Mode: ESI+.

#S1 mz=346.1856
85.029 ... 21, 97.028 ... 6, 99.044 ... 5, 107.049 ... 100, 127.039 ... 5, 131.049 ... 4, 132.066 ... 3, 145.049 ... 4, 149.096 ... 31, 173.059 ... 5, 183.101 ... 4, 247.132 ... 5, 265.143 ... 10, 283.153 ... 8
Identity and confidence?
[M+NH4]+ of C16H24O7; a weak lead is Rhododendrin, CC(CCc1ccc(O)cc1)OC1OC(CO)C(O)C(O)C1O or something close to it. tR 2.5 min.
Annotated peaks: 85.029 C4H5O2+ | 97.028 C5H5O2+ | 99.044 C5H7O2+ | 107.049 C7H7O+ | 127.039 C6H7O3+ | 149.096 C10H13O+ | 173.059 C11H9O2+ | 247.132 C15H19O3+ loss of CH9NO4 | 265.143 C15H21O4+ loss of CH7NO3 | 283.153 C15H23O5+ loss of CH5NO2
Chance of each structure for C16H24O7 [M+NH4]+: Rhododendrin, CC(CCc1ccc(O)cc1)OC1OC(CO)C(O)C(O)C1O, p=0.56 | CC(O)CCc1ccc(OC2OC(CO)C(O)C(O)C2O)cc1, p=0.12 | other, p=0.32

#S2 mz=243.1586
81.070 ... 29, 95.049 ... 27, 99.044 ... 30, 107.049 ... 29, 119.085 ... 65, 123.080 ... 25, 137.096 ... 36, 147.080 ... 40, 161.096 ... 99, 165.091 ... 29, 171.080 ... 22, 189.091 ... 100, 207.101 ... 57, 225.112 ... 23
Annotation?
Likely formula C13H22O4 ([M+H]+, ion C13H23O4+). tR 2.5 min.
Annotated peaks: 81.070 C6H9+ | 95.049 C6H7O+ | 99.044 C5H7O2+ | 107.049 C7H7O+ | 119.085 C9H11+ | 137.096 C9H13O+ | 147.080 C10H11O+ loss of C3H12O3 | 161.096 C11H13O+ loss of C2H10O3 | 165.091 C10H13O2+ loss of C3H10O2

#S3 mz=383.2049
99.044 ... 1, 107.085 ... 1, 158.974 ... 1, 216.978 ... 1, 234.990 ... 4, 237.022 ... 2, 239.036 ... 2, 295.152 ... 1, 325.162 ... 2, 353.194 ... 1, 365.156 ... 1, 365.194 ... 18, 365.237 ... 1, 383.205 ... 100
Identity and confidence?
Likely formula C18H32O7 ([M+Na]+, ion C18H32NaO7+). A better scan would help confirm this. tR 2.6 min.
Annotated peaks: 99.044 C5H7O2+ | 107.085 C8H11+ | 295.152 C14H24NaO5+ loss of C4H8O2 | 325.162 C15H26NaO6+ loss of C3H6O | 353.194 C17H30NaO6+ loss of CH2O | 365.194 C18H30NaO6+ loss of H2O | 383.205 precursor

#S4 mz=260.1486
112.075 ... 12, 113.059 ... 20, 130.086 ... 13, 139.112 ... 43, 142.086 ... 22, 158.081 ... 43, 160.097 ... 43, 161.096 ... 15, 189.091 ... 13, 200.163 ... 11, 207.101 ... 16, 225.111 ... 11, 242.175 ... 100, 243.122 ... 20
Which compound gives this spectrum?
Ion formula probably C12H22NO5+. tR 2.6 min.
Annotated peaks: 112.075 C6H10NO+ | 113.059 C6H9O2+ | 130.086 C6H12NO2+ | 139.112 C9H15O+ | 142.086 C7H12NO2+ | 158.081 C7H12NO3+ | 160.097 C7H14NO3+ | 161.096 C11H13O+ loss of CH9NO4 | 189.091 C12H13O2+ loss of H9NO3 | 207.101 C12H15O3+ loss of 2 H2O + NH3 | 225.111 C12H17O4+ loss of H2O + NH3 | 243.122 C12H19O5+ loss of NH3

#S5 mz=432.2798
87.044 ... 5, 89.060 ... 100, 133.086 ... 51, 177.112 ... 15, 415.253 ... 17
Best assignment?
Likely Nonaethylene glycol, OCCOCCOCCOCCOCCOCCOCCOCCOCCO (C18H38O10, [M+NH4]+). Class: Organooxygen compounds. tR 2.6 min.
Annotated peaks: 87.044 C4H7O2+ | 89.060 C4H9O2+ (piece *CCOCCO) | 133.086 C6H13O3+ (piece *CCOCCOCCO) | 177.112 C8H17O4+ (piece *CCOCCOCCOCCO) | 415.253 C18H39O10+ loss of NH3
Chance of each structure for C18H38O10 [M+NH4]+: Nonaethylene glycol, OCCOCCOCCOCCOCCOCCOCCOCCOCCO, p=0.88 | other, p=0.12

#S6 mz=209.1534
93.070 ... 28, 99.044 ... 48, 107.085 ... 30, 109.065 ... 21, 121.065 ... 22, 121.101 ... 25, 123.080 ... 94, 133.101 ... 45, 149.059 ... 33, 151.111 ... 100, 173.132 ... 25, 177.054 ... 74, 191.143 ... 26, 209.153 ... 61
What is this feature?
Likely formula C13H20O2 ([M+H]+, ion C13H21O2+). tR 2.6 min.
Annotated peaks: 93.070 C7H9+ | 99.044 C5H7O2+ | 107.085 C8H11+ | 109.065 C7H9O+ | 121.065 C8H9O+ loss of C5H12O | 133.101 C10H13+ loss of C3H8O2 | 151.111 C10H15O+ loss of C3H6O | 173.132 C13H17+ loss of 2 H2O | 191.143 C13H19O+ loss of H2O | 209.153 precursor
Chance of each structure for C13H20O2 [M+H]+: CC(=O)C=CC12OC1(C)CCCC2(C)C, p=0.22 | 3,5,5-trimethyl-4-(3-oxobutyl)cyclohex-2-en-1-one, CC(=O)CCC1C(C)=CC(=O)CC1(C)C, p=0.09 | other, p=0.69

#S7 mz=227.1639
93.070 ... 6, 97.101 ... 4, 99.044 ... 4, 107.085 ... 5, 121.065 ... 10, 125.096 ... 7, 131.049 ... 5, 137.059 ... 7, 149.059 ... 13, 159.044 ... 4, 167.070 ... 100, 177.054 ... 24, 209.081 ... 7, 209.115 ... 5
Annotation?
Composition C13H23O3+; not identified further. A better scan would help confirm this. Some main peaks are unassigned, so the spectrum may be mixed. tR 2.6 min.

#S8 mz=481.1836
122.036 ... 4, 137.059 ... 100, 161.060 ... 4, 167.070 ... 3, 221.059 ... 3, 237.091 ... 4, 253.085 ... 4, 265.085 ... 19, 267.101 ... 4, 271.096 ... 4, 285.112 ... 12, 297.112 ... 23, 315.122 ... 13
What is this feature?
Ion formula probably C27H29O8+. tR 2.6 min.
Annotated peaks: 137.059 C8H9O2+ | 237.091 C16H13O2+ | 265.085 C17H13O3+ | 271.096 C16H15O4+ | 285.112 C17H17O4+ | 297.112 C18H17O4+ | 315.122 C18H19O5+

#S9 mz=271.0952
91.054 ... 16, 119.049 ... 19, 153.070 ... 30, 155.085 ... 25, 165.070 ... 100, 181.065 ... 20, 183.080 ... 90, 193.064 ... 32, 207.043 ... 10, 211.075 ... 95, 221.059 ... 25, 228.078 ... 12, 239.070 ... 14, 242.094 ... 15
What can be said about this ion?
[M+H]+ of C16H14O4; a weak lead is COc1cc(C=Cc2ccc(O)c(C=O)c2)ccc1O or something close to it. Class: Stilbenes. tR 2.6 min.
Annotated peaks: 91.054 C7H7+ | 119.049 C8H7O+ | 153.070 C12H9+ | 155.085 C12H11+ | 165.070 C13H9+ | 181.065 C13H9O+ loss of C3H6O3 | 183.080 C13H11O+ loss of C3H4O3 | 193.064 C14H9O+ loss of C2H6O3 | 211.075 C14H11O2+ loss of C2H4O2 | 221.059 C15H9O2+ loss of CH6O2 | 228.078 C14H12O3+• | 239.070 C15H11O3+ loss of CH4O | 242.094 C15H14O3+•
Chance of each structure for C16H14O4 [M+H]+: COc1cc(C=Cc2ccc(O)c(C=O)c2)ccc1O, p=0.12 | COc1cc(C=Cc2ccc(O)cc2)cc(C=O)c1O (in silico), p=0.05 | other, p=0.83

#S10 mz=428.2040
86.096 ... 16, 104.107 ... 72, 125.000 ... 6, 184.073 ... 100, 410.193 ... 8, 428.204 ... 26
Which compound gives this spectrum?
Probably LPC 9:1;O2, C17H34NO9P, as [M+H]+. tR 2.6 min.
Annotated peaks: 86.096 C5H12N+ | 104.107 C5H14NO+ | 125.000 C2H6O4P+ | 184.073 C5H15NO4P+ | 410.193 C17H33NO8P+ loss of H2O | 428.204 precursor

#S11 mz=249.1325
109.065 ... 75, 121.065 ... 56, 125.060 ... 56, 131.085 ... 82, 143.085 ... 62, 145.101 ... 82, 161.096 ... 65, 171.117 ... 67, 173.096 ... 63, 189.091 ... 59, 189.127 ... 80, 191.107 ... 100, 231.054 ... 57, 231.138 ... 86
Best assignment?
Ion formula probably C11H21O6+. A better scan would help confirm this. tR 2.6 min.

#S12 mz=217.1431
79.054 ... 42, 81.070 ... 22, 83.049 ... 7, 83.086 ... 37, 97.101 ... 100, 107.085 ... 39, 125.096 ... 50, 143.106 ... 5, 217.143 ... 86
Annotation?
A weak lead: MG 8:0;O, C11H22O5, [M+H-H2O]+. tR 2.6 min.
Annotated peaks: 79.054 C6H7+ | 81.070 C6H9+ | 83.049 C5H7O+ | 83.086 C6H11+ | 97.101 C7H13+ | 107.085 C8H11+ | 143.106 C8H15O2+ loss of C3H6O2 | 217.143 precursor

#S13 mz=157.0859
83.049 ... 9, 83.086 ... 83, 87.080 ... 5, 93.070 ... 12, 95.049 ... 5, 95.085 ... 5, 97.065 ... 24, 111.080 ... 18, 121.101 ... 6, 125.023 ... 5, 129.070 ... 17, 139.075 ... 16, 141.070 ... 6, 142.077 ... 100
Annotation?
Composition C8H13O3+; not identified further. Possibly formed in the source. tR 2.6 min.
Annotated peaks: 83.049 C5H7O+ loss of C3H6O2 | 83.086 C6H11+ loss of C2H2O3 | 87.080 C5H11O+ loss of C3H2O2 | 93.070 C7H9+ loss of CH2O2 + H2O | 95.049 C6H7O+ loss of C2H6O2 | 95.085 C7H11+ loss of CH2O3 | 97.065 C6H9O+ loss of C2H4O2 | 111.080 C7H11O+ loss of CH2O2 | 139.075 C8H11O2+ loss of H2O

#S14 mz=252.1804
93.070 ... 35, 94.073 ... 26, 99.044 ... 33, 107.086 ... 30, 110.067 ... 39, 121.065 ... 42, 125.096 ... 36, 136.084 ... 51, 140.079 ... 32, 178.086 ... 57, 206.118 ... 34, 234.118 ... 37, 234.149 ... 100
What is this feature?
Ion formula probably C11H26NO5+. Another ion of the same compound would help confirm this. tR 2.7 min.

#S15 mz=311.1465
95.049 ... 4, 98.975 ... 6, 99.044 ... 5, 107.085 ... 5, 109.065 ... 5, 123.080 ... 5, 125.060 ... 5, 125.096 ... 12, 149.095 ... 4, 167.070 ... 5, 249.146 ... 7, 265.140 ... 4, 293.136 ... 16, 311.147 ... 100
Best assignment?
Likely formula C14H24O6 ([M+Na]+, ion C14H24NaO6+). A better scan would help confirm this. tR 2.7 min.
Annotated peaks: 95.049 C6H7O+ | 99.044 C5H7O2+ | 107.085 C8H11+ | 109.065 C7H9O+ | 125.060 C7H9O2+ | 149.095 C10H13O+ | 167.070 C9H11O3+ | 249.146 C13H22NaO3+ loss of CH2O3 | 265.140 C13H22NaO4+ loss of CH2O2 | 293.136 C14H22NaO5+ loss of H2O | 311.147 precursor
Chance of each structure for C14H24O6 [M+Na]+: 3,10-dihydroxy-4,9-dimethyldodec-6-enedioic acid, CC(CC=CCC(C)C(O)CC(=O)O)C(O)CC(=O)O, p=0.22 | other, p=0.78

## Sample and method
Organism listed for the study: Homo sapiens
Acquired on: Q Exactive
Run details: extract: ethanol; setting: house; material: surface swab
Dataset: Homechem LCMS data
MassIVE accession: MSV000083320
